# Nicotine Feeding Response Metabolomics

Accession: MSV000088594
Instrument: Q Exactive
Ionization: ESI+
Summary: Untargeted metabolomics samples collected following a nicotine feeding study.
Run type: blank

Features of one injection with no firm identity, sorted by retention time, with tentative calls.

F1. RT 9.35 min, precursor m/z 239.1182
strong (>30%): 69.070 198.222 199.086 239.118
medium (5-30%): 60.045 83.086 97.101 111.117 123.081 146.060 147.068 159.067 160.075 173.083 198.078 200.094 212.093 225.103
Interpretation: Best ion formula, uncertain: C15H15N2O+. This spectrum alone may not be enough to confirm it.

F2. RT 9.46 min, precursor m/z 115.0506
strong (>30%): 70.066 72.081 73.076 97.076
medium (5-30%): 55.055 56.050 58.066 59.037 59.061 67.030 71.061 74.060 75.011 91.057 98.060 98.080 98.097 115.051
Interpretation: Best ion formula, uncertain: C4H7N2O2+. This spectrum alone may not be enough to confirm it. Much of the strong signal is not assigned to this ion.

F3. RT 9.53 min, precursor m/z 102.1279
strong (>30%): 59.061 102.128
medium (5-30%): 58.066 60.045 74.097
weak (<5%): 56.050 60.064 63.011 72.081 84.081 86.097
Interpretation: Composition C6H16N+; not identified further.

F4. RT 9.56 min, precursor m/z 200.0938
strong (>30%): 66.034 [C4H4N+ loss of C6H6N4] 118.040 [C6H4N3+ loss of C4H6N2] 136.051 159.067 [C8H7N4+ loss of C2H3N] 160.075 [C8H8N4+•] 161.082 [C8H9N4+ loss of C2HN] 200.094 [C10H10N5+ (precursor)]
medium (5-30%): 67.030 [C3H3N2+ loss of C7H7N3] 79.029 [C4H3N2+ loss of C6H7N3] 93.045 [C5H5N2+ loss of C5H5N3] 109.040 120.056 [C6H6N3+ loss of C4H4N2] 122.072 [C6H8N3+ loss of C4H2N2] 132.056 [C7H6N3+ loss of C3H4N2] 133.064 [C7H7N3+•] 173.083 [C9H9N4+ loss of HCN] 179.093 181.116
Interpretation: Best ion formula, uncertain: C10H10N5+. This spectrum alone may not be enough to confirm it. (p = 0.77)

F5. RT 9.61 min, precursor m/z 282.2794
strong (>30%): 69.070 [C5H9+] 83.086 [C6H11+ loss of C12H25NO] 225.103 282.279 [C18H36NO+ (precursor)]
medium (5-30%): 55.055 [C4H7+] 57.070 [C4H9+] 60.045 [C2H6NO+] 71.086 [C5H11+] 89.060 97.101 [C7H13+ loss of C11H23NO] 111.117 [C8H15+ loss of C10H21NO] 125.133 [C9H17+ loss of C9H19NO] 185.084 226.106 227.118 240.126 240.269 [C16H34N+ loss of C2H2O] 241.272
Interpretation: Composition C18H36NO+; not identified further. (p = 1.00).
Structure candidates, most likely first: N-[(2S,3R)-3-hydroxyhexadecan-2-yl]acetamide, CCCCCCCCCCCCCC(O)C(C)NC(C)=O as [M+H-H2O]+: 30%; N-[(E)-hexadec-2-enyl]acetamide, CCCCCCCCCCCCCC=CCNC(C)=O as [M+H]+: 9%; something else: 61%

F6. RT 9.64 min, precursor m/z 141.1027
strong (>30%): 82.065 [C5H8N+ loss of C2H5NO] 99.092 [C5H11N2+ loss of C2H2O]
medium (5-30%): 58.066 [C3H8N+ loss of C4H5NO] 59.061 [C2H7N2+ loss of C5H6O] 60.045 [C2H6NO+ loss of C5H7N] 83.086 [C6H11+ loss of CH2N2O] 98.097 [C6H12N+ loss of HNCO] 100.076 [C5H10NO+ loss of C2H3N] 100.095 100.112 141.103 [C7H13N2O+ (precursor)]
Interpretation: Ion C7H13N2O+, likely [M+H]+ of C7H12N2O; structure open. (p = 0.84)

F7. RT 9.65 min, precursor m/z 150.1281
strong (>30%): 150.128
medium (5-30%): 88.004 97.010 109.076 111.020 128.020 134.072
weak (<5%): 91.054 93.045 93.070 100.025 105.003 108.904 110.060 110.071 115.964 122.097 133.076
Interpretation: Best ion formula, uncertain: C10H16N+. A better scan would help confirm this.

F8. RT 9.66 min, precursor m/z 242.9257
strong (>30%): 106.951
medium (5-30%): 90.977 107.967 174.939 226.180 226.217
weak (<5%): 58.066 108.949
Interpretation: Likely inorganic or metal-containing ion. (p = 0.80)

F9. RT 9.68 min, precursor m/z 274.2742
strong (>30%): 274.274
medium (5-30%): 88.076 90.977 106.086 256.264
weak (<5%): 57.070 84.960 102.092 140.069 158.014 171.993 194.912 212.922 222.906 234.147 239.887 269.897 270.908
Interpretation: Composition C16H36NO2+; not identified further.

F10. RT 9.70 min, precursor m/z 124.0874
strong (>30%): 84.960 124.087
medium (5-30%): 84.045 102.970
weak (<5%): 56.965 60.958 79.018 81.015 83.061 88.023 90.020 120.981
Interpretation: Composition C6H10N3+; not identified further. May be an in-source fragment.

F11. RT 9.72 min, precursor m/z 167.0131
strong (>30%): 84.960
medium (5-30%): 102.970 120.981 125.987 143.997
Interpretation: Likely inorganic or metal-containing ion. (p = 0.80)

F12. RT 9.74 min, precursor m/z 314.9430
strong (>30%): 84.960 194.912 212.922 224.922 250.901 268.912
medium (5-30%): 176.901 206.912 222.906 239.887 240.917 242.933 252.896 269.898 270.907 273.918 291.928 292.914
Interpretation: Likely inorganic or metal-containing ion. (p = 0.80)

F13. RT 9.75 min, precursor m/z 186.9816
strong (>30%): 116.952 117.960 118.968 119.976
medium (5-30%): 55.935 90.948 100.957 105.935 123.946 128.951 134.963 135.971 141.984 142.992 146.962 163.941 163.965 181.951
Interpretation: Likely inorganic or metal-containing ion. (p = 0.80)

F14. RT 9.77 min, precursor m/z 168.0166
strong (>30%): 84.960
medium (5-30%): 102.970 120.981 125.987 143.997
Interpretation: Likely inorganic or metal-containing ion. (p = 0.80)

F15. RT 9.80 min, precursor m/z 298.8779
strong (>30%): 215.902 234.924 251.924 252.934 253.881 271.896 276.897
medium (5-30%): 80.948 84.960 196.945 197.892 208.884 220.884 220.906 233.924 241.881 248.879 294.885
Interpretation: Likely inorganic or metal-containing ion. (p = 0.80)

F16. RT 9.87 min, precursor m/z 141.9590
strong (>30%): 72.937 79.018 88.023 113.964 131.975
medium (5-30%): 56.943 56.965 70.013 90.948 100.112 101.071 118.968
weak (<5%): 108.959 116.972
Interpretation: Likely inorganic or metal-containing ion. (p = 0.80)

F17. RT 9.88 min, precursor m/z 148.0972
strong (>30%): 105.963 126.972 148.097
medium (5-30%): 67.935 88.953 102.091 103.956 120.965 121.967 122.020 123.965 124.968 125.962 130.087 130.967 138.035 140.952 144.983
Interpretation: Best ion formula, uncertain: C6H14NO3+. This spectrum alone may not be enough to confirm it. Much of the strong signal is not assigned to this ion.

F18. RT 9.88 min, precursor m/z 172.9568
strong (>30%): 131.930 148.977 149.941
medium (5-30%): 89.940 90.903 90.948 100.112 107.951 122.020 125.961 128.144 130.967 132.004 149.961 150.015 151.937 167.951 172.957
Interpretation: Likely inorganic or metal-containing ion. (p = 0.80)

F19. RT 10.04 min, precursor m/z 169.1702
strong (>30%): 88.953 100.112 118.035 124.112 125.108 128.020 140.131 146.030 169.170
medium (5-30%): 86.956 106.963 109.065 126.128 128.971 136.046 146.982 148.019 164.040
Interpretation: Best ion formula, uncertain: C10H21N2+. This spectrum alone may not be enough to confirm it.

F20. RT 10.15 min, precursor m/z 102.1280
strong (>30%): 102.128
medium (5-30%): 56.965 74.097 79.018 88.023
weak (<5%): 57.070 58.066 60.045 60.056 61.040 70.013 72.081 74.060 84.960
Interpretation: Ion C6H16N+, likely [M+H]+ of C6H15N; structure open.

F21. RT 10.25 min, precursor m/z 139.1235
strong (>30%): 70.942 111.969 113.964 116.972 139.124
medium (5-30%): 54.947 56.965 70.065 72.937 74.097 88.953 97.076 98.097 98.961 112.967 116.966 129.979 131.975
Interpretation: Best ion formula, uncertain: C8H15N2+. This spectrum alone may not be enough to confirm it. Much of the strong signal is not assigned to this ion.

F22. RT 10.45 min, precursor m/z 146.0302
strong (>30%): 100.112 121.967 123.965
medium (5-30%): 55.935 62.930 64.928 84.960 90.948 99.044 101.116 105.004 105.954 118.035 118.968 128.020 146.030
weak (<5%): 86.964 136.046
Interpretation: Neutral losses: H2O to 128.020.

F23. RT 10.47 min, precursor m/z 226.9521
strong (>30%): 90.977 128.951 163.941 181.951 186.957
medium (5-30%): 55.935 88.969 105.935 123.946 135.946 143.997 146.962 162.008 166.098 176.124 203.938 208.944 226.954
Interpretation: Likely inorganic or metal-containing ion. (p = 0.80)

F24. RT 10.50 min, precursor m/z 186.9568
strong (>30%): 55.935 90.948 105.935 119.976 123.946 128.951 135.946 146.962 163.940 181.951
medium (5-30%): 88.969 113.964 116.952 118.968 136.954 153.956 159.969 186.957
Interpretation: Likely inorganic or metal-containing ion. (p = 0.80)

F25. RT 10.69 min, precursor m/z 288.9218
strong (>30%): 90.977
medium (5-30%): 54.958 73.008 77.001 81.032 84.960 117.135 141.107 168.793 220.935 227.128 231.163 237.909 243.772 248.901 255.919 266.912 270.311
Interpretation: Likely inorganic or metal-containing ion. (p = 0.80)
